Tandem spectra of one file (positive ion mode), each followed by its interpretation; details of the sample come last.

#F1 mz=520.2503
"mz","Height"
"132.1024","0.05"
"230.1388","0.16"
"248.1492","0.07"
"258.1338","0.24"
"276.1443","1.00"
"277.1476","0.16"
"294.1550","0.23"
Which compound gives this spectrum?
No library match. Formula candidates: C23H42N3O6S2+ 0.13. tR 0.4 min.

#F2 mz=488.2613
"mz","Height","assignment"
"116.0707","0.08","C5H10NO2+"
"164.1068","0.07","C10H14NO+"
"194.1170","0.12","C11H16NO2+"
"212.1284","0.28","C11H18NO3+"
"213.1234","0.51","C10H17N2O3+"
"214.1286","0.08",""
"230.1388","1.00","C11H20NO4+"
"231.1423","0.12",""
"248.1487","0.16","C11H22NO5+"
"261.1591","0.19","C15H21N2O2+"
"289.1567","0.05",""
"291.1687","0.15",""
"309.1813","0.46","C16H25N2O4+"
"310.1841","0.08",""
"337.1748","0.08",""
"339.1559","0.09","C16H23N2O6+"
"404.2185","0.26","C21H30N3O5+ loss of CH8O4"
"405.2198","0.07",""
"434.2271","0.10","C19H34N2O9+•"
"435.2355","0.05","C19H35N2O9+ loss of C3H3N"
"452.2368","0.31",""
"453.2417","0.12",""
"488.2599","0.05","precursor"
Annotation?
C22H38N3O9+; most likely C22H37N3O9 as [M+H]+. No structure assigned. tR 0.8 min.
Possible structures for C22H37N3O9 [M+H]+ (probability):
CC(C)CC(NCC(=O)C(O)C(O)C(O)CO)C(=O)N1CCCC1C(=O)N1CCCC1C(=O)O (in silico), p=0.09
CCC(C)C(NCC(=O)C(O)C(O)C(O)CO)C(=O)N1CCCC1C(=O)N1CCCC1C(=O)O (in silico), p=0.05
not listed, p=0.86

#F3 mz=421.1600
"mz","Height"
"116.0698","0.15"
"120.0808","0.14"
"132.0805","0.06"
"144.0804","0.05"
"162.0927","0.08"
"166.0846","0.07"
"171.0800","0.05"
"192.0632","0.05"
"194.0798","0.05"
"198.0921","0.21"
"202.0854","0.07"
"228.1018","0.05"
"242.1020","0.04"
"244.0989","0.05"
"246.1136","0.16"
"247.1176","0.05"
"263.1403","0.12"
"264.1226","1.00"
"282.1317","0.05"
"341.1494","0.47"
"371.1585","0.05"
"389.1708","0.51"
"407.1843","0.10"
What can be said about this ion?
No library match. No formula scored well. By mass alone: 132.0805 C9H10N+, 120.0808 C8H10N+. tR 2.8 min.

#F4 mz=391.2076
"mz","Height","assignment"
"116.0704","0.05","C5H10NO2+"
"128.1063","0.04","C7H14NO+"
"164.1078","0.20","C10H14NO+"
"194.1172","0.06","C11H16NO2+"
"196.0969","0.11","C10H14NO3+"
"196.1318","0.05",""
"212.1285","0.24","C11H18NO3+"
"214.1080","0.19","C10H16NO4+"
"229.1551","0.08","C11H21N2O3+"
"230.1391","1.00","C11H20NO4+"
"231.1427","0.12",""
"232.1190","0.07","C10H18NO5+"
"242.1004","0.04",""
"248.1507","0.10",""
"307.1650","0.33","C16H23N2O4+ loss of CH8O4"
"308.1676","0.07",""
"309.1798","0.11",""
"311.1590","0.05",""
"337.1743","0.06",""
"355.1869","0.62","C17H27N2O6+ loss of 2 H2O"
"356.1879","0.11",""
"357.1998","0.10",""
"373.1989","0.10","C17H29N2O7+ loss of H2O"
What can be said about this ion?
C17H31N2O8+; most likely C17H30N2O8 as [M+H]+. No structure assigned. tR 0.7 min.

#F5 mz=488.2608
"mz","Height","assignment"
"116.0706","0.05","C5H10NO2+"
"164.1089","0.08",""
"194.1187","0.20","C11H16NO2+"
"195.1215","0.04",""
"212.1293","0.29","C11H18NO3+"
"213.1234","0.56","C10H17N2O3+"
"214.1236","0.07","C14H16NO+"
"230.1393","1.00","C11H20NO4+"
"231.1454","0.10",""
"239.1040","0.07","C11H15N2O4+"
"248.1505","0.21","C11H22NO5+"
"261.1608","0.18","C15H21N2O2+"
"289.1562","0.04",""
"291.1712","0.19","C16H23N2O3+"
"292.1721","0.07",""
"309.1831","0.49","C19H23N3O+•"
"310.1852","0.17",""
"337.1756","0.06","C17H25N2O5+"
"339.1549","0.10","C16H23N2O6+"
"404.2188","0.24","C21H30N3O5+ loss of CH8O4"
"405.2181","0.09",""
"434.2307","0.17","C22H32N3O6+ loss of 3 H2O"
"435.2399","0.05",""
"452.2408","0.34","C22H34N3O7+ loss of 2 H2O"
"453.2444","0.14",""
"470.2520","0.06","C22H36N3O8+ loss of H2O"
"488.2585","0.07","precursor"
What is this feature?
C22H38N3O9+; most likely C22H37N3O9 as [M+H]+. No structure assigned. tR 1.8 min.
Possible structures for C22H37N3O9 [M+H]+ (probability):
CC(C)CC(NCC(=O)C(O)C(O)C(O)CO)C(=O)N1CCCC1C(=O)N1CCCC1C(=O)O (in silico), p=0.09
CCC(C)C(NCC(=O)C(O)C(O)C(O)CO)C(=O)N1CCCC1C(=O)N1CCCC1C(=O)O (in silico), p=0.05
not listed, p=0.86

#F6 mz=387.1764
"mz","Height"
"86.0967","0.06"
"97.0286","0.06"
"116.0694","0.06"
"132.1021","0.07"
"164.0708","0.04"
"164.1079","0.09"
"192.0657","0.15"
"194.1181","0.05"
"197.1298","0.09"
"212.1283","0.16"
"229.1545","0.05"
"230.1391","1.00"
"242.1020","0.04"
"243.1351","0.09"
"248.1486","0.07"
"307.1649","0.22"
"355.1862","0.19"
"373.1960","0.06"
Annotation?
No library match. Formula candidates: C17H27N2O8+ 0.25. By mass alone: 132.1021 C6H14NO2+, 97.0286 C5H5O2+, 86.0967 C5H12N+. tR 1.5 min.

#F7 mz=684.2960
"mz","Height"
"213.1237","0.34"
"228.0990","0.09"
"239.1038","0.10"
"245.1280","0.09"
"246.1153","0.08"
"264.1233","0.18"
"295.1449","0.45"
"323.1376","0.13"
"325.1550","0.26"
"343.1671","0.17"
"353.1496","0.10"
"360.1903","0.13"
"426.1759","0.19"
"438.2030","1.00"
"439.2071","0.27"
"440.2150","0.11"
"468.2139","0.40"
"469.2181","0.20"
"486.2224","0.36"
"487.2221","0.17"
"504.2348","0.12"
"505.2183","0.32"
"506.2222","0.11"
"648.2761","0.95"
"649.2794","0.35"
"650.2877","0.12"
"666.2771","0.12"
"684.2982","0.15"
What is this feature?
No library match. No formula scored well. Mass differences fit 2 H2O to 648.2761, C12H20O10 to 360.1903. tR 3.4 min.

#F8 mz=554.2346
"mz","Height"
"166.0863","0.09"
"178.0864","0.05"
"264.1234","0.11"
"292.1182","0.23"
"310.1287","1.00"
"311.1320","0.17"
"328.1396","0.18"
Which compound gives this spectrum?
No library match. Formula candidates: C25H36N3O11+ 0.08. tR 0.5 min.

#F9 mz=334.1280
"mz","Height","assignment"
"114.0546","0.07","C5H8NO2+"
"141.0511","0.06",""
"148.0758","0.09","C9H10NO+"
"149.0585","0.24",""
"151.0693","0.05",""
"175.0384","0.09","C10H7O3+"
"190.1174","0.05",""
"193.0507","0.11","C10H9O4+"
"194.0809","1.00","C10H12NO3+"
"195.0840","0.10",""
"196.0942","0.05",""
"205.0957","0.09",""
"207.0602","0.11",""
"266.0987","0.05",""
"334.1282","0.14","precursor"
What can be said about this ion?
C17H20NO6+; most likely C17H19NO6 as [M+H]+. No structure assigned. tR 3.5 min.

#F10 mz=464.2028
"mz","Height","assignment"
"114.0548","0.21","C5H8NO2+"
"125.0717","0.13","C6H9N2O+"
"130.0650","0.20","C9H8N+"
"144.0825","0.34",""
"156.0805","0.25","C11H10N+"
"159.0927","0.15","C10H11N2+"
"170.0610","0.21","C11H8NO+"
"171.0769","0.48","C7H11N2O3+"
"183.0943","0.16",""
"210.0920","0.22","C14H12NO+"
"235.0876","0.74","C15H11N2O+"
"236.0876","0.13","C7H14N3O6+"
"240.1020","0.52","C15H14NO2+"
"258.1114","0.65",""
"259.1133","0.14",""
"265.0973","0.26",""
"276.1237","0.53","C15H18NO4+"
"283.1082","0.32","C16H15N2O3+"
"285.1223","0.73",""
"302.1507","0.13","C16H20N3O3+"
"303.1344","1.00","C16H19N2O4+"
"304.1359","0.17",""
"315.1208","0.28","C16H17N3O4+•"
"321.1490","0.19","C21H21O3+"
"428.1826","0.15","C22H26N3O6+ loss of 2 H2O"
"429.1714","0.18",""
"445.1582","0.14",""
"446.1904","0.13",""
Identity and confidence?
C22H30N3O8+; most likely C22H29N3O8 as [M+H]+. No structure assigned. tR 3.2 min.
Possible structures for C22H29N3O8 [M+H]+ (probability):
O=C(CNC(Cc1c[nH]c2ccccc12)C(=O)N1CCCC1C(=O)O)C(O)C(O)C(O)CO (in silico), p=0.08
NC(Cc1cn(C2OC(CO)C(O)C(O)C2O)c2ccccc12)C(=O)N1CCCC1C(=O)O (in silico), p=0.03
not listed, p=0.89

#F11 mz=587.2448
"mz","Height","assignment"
"116.0716","0.12","C5H10NO2+"
"120.0811","0.05","C8H10N+"
"198.0936","0.09",""
"246.1107","0.07",""
"247.1199","0.09",""
"263.1398","0.19","C14H19N2O3+"
"264.1236","0.22","C14H18NO4+"
"341.1490","1.00",""
"342.1513","0.26",""
"371.1600","0.13",""
"372.1630","0.05",""
"389.1700","0.63","C20H25N2O6+"
"390.1729","0.18",""
"407.1806","0.22","C20H27N2O7+"
"408.1837","0.05",""
"426.1767","0.09","C20H28NO9+"
"551.2238","0.35","C26H35N2O11+ loss of 2 H2O"
"552.2263","0.12",""
"569.2353","0.09","C26H37N2O12+ loss of H2O"
Identity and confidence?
Tentative composition C26H39N2O13+. tR 3.0 min.

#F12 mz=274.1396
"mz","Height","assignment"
"81.0376","0.05",""
"83.0635","0.07",""
"95.0613","0.82","C5H7N2+"
"96.0651","0.06",""
"97.0313","0.08",""
"108.0502","0.08",""
"112.0881","0.13",""
"114.1053","0.06",""
"124.0857","0.08",""
"126.0568","0.07",""
"144.0663","0.07","C6H10NO3+"
"152.0819","0.10","C7H10N3O+"
"154.0971","0.34","C7H12N3O+"
"174.0800","0.08",""
"176.0834","0.06",""
"178.0947","0.06",""
"186.0879","0.08","C7H12N3O3+ loss of C4H8O2"
"190.0982","0.95","C10H12N3O+ loss of CH8O4"
"191.1019","0.07",""
"194.0928","0.34","C9H12N3O2+ loss of C2H8O3"
"202.0971","0.22","C11H12N3O+ loss of H8O4"
"204.0978","0.16","C7H14N3O4+ loss of C4H6O"
"220.1099","0.29",""
"221.1091","0.06",""
"238.1179","1.00",""
"239.1205","0.13",""
"257.1592","0.08",""
"258.1474","0.06",""
What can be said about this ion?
C11H20N3O5+; most likely C11H19N3O5 as [M+H]+. No structure assigned. tR 0.2 min.
Possible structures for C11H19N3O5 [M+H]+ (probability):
O=CC(NCCc1c[nH]cn1)C(O)C(O)C(O)CO (in silico), p=0.08
O=C(CNCCc1cnc[nH]1)C(O)C(O)C(O)CO (in silico), p=0.05
not listed, p=0.87

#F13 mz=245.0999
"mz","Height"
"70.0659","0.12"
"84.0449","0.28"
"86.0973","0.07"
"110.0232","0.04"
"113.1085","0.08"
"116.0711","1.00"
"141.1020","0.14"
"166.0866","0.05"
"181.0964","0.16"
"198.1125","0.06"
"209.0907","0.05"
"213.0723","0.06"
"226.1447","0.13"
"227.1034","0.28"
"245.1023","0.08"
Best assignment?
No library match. No formula scored well. By mass alone: 116.0711 C5H10NO2+, 84.0449 C4H6NO+. tR 0.6 min.

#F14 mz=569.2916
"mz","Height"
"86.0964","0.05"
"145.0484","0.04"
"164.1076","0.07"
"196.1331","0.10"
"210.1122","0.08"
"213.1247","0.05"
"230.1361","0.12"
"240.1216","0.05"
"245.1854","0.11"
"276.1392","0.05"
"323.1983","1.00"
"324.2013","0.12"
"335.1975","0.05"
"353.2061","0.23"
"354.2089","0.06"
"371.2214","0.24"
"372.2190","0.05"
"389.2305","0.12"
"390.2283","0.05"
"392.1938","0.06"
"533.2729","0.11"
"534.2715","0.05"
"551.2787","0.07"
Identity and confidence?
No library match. No formula scored well. Mass differences fit C12H20O10 to 245.1854. By mass alone: 164.1076 C10H14NO+, 86.0964 C5H12N+. tR 2.8 min.

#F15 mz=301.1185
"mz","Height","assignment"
"167.0590","0.18",""
"168.0622","0.05",""
"169.0742","0.10","C8H11NO3+•"
"185.0715","0.44","C11H9N2O+"
"186.0749","0.06",""
"193.0745","0.07",""
"195.0901","0.05",""
"207.0921","0.05","C14H11N2+ loss of C2H6O4"
"211.0868","0.93","C13H11N2O+ loss of C3H6O3"
"212.0879","0.11",""
"213.0666","0.11","C12H9N2O2+ loss of C4H8O2"
"219.0934","0.04",""
"222.0777","0.18",""
"223.0881","0.06",""
"235.0861","0.11","C15H11N2O+ loss of CH6O3"
"236.0942","0.05",""
"237.1011","0.06",""
"239.0823","0.51","C14H11N2O2+ loss of C2H6O2"
"247.0855","0.20",""
"253.0991","0.04",""
"265.0984","0.14","C16H13N2O2+ loss of 2 H2O"
"283.1077","1.00","C16H15N2O3+ loss of H2O"
"284.1127","0.19",""
"285.1204","0.09",""
Annotation?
Tentatively 3,4,5-trihydroxy-1-(9H-pyrido[3,4-b]indol-1-yl)pentan-1-one, O=C(CC(O)C(O)CO)c1nccc2c1[nH]c1ccccc12 (C16H16N2O4, [M+H]+). tR 3.1 min.
Possible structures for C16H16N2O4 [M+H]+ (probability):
3,4,5-trihydroxy-1-(9H-pyrido[3,4-b]indol-1-yl)pentan-1-one, O=C(CC(O)C(O)CO)c1nccc2c1[nH]c1ccccc12, p=0.53
not listed, p=0.47

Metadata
Source given for the study: food metagenome
Mass spectrometer: maXis
Method: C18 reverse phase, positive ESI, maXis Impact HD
Material: food
Extract: ethanol-water
Project: GFOP - Food - Plate1-26;28
